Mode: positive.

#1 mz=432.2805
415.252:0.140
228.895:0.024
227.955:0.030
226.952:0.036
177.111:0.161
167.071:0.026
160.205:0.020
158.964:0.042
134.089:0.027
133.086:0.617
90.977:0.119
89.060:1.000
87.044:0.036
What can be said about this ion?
Likely Nonaethylene glycol, OCCOCCOCCOCCOCCOCCOCCOCCOCCO (C18H38O10, [M+NH4]+). Likely class: Organooxygen compounds. Estimated probability 0.86. RT = 8.8 min.
Structure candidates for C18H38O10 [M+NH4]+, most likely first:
- Nonaethylene glycol, OCCOCCOCCOCCOCCOCCOCCOCCOCCO, p=0.86
- none of these, p=0.14

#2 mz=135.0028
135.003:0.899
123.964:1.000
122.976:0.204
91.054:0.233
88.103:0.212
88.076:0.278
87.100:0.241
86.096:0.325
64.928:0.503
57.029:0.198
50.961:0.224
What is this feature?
Reads as inorganic or metal-containing ion. A better scan would help confirm this. Estimated probability 0.78. RT = 8.8 min

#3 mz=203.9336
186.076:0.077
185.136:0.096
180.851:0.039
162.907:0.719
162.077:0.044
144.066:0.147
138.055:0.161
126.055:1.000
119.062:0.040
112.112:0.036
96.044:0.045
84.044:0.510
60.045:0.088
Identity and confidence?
Unknown. RT = 8.8 min

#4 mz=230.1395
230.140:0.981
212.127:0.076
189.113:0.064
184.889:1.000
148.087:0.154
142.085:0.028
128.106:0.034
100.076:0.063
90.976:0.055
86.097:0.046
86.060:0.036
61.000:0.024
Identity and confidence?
The ion is C12H16N5+. A better scan would help confirm this. RT = 8.9 min

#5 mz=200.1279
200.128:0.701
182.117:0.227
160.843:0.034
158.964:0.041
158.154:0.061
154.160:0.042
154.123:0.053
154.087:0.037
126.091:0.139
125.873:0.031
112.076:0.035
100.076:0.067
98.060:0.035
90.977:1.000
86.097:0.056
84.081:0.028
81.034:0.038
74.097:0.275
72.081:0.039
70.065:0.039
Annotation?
Losses from the precursor: H2O to 182.117. Tentative composition C10H18NO3+. RT = 8.9 min

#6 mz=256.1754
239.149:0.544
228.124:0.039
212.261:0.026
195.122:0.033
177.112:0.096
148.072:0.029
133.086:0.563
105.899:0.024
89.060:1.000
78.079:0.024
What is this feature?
Losses from the precursor: NH3 to 239.149. Likely pentaethylene glycol, OCCOCCOCCOCCOCCO or a close isomer (C10H22O6, [M+NH4]+). Likely class: Organooxygen compounds. Estimated probability 0.75. RT = 8.9 min.
Structure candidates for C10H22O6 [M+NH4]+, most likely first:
- pentaethylene glycol, OCCOCCOCCOCCOCCO, p=0.45
- none of these, p=0.55

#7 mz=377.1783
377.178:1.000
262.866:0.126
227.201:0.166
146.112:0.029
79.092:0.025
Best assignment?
Tentative composition C15H30NaO9+. This ion alone may not settle the call. RT = 9.0 min

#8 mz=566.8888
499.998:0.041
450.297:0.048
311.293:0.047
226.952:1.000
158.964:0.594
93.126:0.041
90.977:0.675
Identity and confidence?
Reads as inorganic or metal-containing ion. Estimated probability 0.80. RT = 9.1 min

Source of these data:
Instrument: Q Exactive
Study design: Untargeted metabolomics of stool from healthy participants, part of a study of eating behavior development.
Run type: blank
Method: C18 RP-UHPLC, Q Exactive, positive mode
Data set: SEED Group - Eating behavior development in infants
